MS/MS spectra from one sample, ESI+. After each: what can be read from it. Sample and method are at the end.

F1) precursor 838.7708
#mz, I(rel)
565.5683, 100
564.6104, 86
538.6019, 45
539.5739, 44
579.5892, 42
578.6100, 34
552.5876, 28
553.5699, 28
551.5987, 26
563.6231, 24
Tentative composition C52H102NO6+. What was isolated is the M+2 isotope of that ion. It comes off at 4255 s.

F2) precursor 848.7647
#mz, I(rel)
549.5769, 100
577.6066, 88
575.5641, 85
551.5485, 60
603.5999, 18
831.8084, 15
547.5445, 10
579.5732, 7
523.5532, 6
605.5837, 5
Tentative composition C53H102NO6+. It comes off at 4254 s.

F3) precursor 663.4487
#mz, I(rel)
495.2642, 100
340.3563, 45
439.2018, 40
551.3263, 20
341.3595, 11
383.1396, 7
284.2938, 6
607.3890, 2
[M+H]+ of C42H63O4P; probably Tris(2,4-di-tert-butylphenyl)phosphate, CC(C)(C)c1ccc(OP(=O)(Oc2ccc(C(C)(C)C)cc2C(C)(C)C)Oc2ccc(C(C)(C)C)cc2C(C)(C)C)c(C(C)(C)C)c1 or a near isomer. Class: Organic phosphoric acids and derivatives. It comes off at 4250 s.
Structure candidates for C42H63O4P [M+H]+, most likely first: Tris(2,4-di-tert-butylphenyl)phosphate, CC(C)(C)c1ccc(OP(=O)(Oc2ccc(C(C)(C)C)cc2C(C)(C)C)Oc2ccc(C(C)(C)C)cc2C(C)(C)C)c(C(C)(C)C)c1 41%; tris(3,5-ditert-butylphenyl) phosphate, CC(C)(C)c1cc(OP(=O)(Oc2cc(C(C)(C)C)cc(C(C)(C)C)c2)Oc2cc(C(C)(C)C)cc(C(C)(C)C)c2)cc(C(C)(C)C)c1 3%; other 56%
Annotated peaks: m/z 383.1396 C22H24O4P+; m/z 439.2018 C26H32O4P+; m/z 495.2642 C30H40O4P+; m/z 551.3263 C34H48O4P+

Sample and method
Source: Homo sapiens
Acquired on: LTQ Orbitrap Velos
Time: 24 hours
Material: Calu-3 2B4 cells
Treatment: mock infection
Method: lipidomics, positive mode
Dataset: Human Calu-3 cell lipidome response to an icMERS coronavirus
